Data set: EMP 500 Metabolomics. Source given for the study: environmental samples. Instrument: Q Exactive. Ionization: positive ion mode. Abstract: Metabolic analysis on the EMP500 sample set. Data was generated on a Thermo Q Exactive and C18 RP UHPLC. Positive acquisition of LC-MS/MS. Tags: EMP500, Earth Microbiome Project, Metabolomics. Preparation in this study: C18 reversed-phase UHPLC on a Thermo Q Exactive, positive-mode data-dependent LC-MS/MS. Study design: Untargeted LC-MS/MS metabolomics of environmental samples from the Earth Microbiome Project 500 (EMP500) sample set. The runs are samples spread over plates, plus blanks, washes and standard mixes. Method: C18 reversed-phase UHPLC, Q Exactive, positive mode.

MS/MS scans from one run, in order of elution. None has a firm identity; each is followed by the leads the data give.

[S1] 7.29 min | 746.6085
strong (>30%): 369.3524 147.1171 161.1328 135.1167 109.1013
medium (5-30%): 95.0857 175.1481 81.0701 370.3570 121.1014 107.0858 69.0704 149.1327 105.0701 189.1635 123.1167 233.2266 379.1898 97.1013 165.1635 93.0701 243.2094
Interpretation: Formula candidates: C49H80NO4+ (score 0.25, explains 95%). Small ions: 165.1635 C12H21+, 161.1328 C12H17+, 149.1327 C11H17+, 147.1171 C11H15+, 135.1167 C10H15+, 123.1167 C9H15+, 121.1014 C9H13+, 109.1013 C8H13+, 107.0858 C8H11+, 105.0701 C8H9+, 97.1013 C7H13+, 95.0857 C7H11+, 93.0701 C7H9+, 81.0701 C6H9+, 69.0704 C5H9+.

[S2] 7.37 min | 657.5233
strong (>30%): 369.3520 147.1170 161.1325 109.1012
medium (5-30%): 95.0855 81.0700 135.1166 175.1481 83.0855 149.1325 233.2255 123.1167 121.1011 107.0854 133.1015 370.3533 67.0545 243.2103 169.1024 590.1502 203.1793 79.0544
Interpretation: Formula candidates: C45H69O3+ (score 0.66, explains 91%). Assuming C45H69O3+: main product ions: 369.3520 C27H45+, 243.2103 C18H27+, 233.2255 C17H29+, 203.1793 C15H23+, 175.1481 C13H19+, 161.1325 C12H17+, 149.1325 C11H17+, 147.1170 C11H15+, 135.1166 C10H15+, 133.1015 C10H13+, 123.1167 C9H15+, 121.1011 C9H13+, 109.1012 C8H13+, 107.0854 C8H11+, 95.0855 C7H11+, 83.0855 C6H11+, 81.0700 C6H9+, 79.0544 C6H7+, 67.0545 C5H7+.

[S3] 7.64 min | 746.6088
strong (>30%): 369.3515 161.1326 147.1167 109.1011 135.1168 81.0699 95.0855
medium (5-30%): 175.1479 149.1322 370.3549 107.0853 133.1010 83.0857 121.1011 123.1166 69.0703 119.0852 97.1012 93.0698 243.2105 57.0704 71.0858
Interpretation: Formula candidates: C49H80NO4+ (score 0.25, explains 96%). Small ions: 161.1326 C12H17+, 149.1322 C11H17+, 147.1167 C11H15+, 135.1168 C10H15+, 133.1010 C10H13+, 123.1166 C9H15+, 121.1011 C9H13+, 119.0852 C9H11+, 109.1011 C8H13+, 107.0853 C8H11+, 97.1012 C7H13+, 95.0855 C7H11+, 93.0698 C7H9+, 83.0857 C6H11+, 81.0699 C6H9+, 71.0858 C5H11+, 69.0703 C5H9+, 57.0704 C4H9+.

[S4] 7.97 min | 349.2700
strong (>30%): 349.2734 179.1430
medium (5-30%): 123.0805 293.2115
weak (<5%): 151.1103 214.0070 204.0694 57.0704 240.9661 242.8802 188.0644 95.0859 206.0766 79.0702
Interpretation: Small ions: 123.0805 C8H11O+, 95.0859 C7H11+, 57.0704 C4H9+.

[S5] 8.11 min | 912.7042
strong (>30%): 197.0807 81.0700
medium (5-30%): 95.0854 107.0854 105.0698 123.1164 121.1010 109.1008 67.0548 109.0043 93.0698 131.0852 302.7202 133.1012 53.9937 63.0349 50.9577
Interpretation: C59H94NO6+; most likely C59H90O6 as [M+NH4]+. No structure assigned.
Peak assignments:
- 197.0807 = C10H13O4+
- 133.1012 = C10H13+
- 131.0852 = C10H11+
- 123.1164 = C9H15+
- 121.1010 = C9H13+
- 109.1008 = C8H13+
- 107.0854 = C8H11+
- 105.0698 = C8H9+
- 95.0854 = C7H11+
- 93.0698 = C7H9+
- 81.0700 = C6H9+
- 67.0548 = C5H7+

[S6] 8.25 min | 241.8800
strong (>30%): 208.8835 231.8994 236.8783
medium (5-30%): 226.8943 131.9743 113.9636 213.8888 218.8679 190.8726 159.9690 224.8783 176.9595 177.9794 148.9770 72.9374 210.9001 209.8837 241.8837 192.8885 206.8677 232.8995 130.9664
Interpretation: Reads as inorganic or metal-containing ion.

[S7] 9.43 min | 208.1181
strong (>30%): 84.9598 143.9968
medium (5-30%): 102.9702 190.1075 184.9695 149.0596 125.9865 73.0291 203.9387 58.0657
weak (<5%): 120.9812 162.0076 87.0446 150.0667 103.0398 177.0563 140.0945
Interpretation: Best ion formula, uncertain: C8H18NO5+. The call may need more than this one scan. Much of the strong signal is not assigned to this ion.

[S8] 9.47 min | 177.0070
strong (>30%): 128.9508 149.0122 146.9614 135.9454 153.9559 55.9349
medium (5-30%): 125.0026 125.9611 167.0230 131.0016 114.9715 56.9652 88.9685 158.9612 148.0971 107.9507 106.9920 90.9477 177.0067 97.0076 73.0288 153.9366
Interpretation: Likely iron adduct ion: FeC2H9N4O2+.
